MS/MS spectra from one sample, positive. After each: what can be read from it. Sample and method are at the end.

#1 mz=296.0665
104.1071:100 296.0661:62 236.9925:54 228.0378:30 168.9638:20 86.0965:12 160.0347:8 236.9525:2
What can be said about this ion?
[M+K]+ of C8H20NO6P, probably Glycero-3-phosphocholine, C[N+](C)(C)CCOP(=O)([O-])OCC(O)CO. Likely class: Glycerophospholipids. This ion alone may not settle the call.
Fragment ions: 86.0965 C5H12N+; 104.1071 C5H14NO+ choline; 236.9925 C5H11KO6P+; 296.0661 C8H20KNO6P+ precursor

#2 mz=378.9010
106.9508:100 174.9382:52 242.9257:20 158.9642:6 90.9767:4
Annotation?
Likely inorganic or metal-containing ion.

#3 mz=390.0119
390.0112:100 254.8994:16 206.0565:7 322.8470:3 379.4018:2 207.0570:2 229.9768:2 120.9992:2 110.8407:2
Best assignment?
Candidate ion formulas, none certain: C13H17BrN3O4S+ (score 0.19, explains 62%).

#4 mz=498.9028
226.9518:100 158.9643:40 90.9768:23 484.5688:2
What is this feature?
Likely salt cluster ion: C7H3O10F6Na6+.

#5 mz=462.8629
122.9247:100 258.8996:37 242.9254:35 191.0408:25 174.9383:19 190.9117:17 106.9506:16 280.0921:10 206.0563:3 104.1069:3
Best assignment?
Likely inorganic or metal-containing ion.

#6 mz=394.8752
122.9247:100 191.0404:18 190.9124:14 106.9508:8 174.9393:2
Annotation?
Likely inorganic or metal-containing ion.

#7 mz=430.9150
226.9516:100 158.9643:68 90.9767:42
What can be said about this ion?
Likely inorganic or metal-containing ion.

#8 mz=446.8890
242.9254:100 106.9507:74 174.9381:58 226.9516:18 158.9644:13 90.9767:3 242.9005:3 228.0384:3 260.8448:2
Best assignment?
Likely inorganic or metal-containing ion.

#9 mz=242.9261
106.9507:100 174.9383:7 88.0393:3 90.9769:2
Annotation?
Likely inorganic or metal-containing ion.

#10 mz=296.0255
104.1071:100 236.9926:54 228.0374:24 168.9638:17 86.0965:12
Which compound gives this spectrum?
Fragments with one fitting formula: 86.0965 C5H12N+.

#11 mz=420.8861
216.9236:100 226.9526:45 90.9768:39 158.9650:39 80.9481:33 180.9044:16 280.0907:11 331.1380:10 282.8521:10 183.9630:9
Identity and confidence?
Likely inorganic or metal-containing ion.

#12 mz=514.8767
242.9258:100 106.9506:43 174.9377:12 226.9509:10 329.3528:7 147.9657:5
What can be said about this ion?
Likely inorganic or metal-containing ion.

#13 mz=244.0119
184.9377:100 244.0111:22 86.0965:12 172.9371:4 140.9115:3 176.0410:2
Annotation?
Likely inorganic or metal-containing ion.

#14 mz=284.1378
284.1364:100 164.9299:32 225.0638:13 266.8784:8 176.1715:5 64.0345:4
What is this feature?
Ion formula C11H23KN3O3+; adduct and structure open. This ion alone may not settle the call.

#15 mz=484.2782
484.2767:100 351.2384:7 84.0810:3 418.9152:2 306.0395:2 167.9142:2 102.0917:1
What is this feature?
Fragments with one fitting formula: 102.0917 C5H12NO+, 84.0810 C5H10N+. Commonly read as 84.0810 (lysine or pipecolate immonium), though other structures fit.

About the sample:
Sample origin: Homo sapiens
Mass spectrometer: Thermo Q Exactive Orbitrap
Extract: butanol-methanol (1:1)
Strain: LNCaP AI
Material: LNCaP AI cells
Method: positive polarity, reversed-phase C18
Sample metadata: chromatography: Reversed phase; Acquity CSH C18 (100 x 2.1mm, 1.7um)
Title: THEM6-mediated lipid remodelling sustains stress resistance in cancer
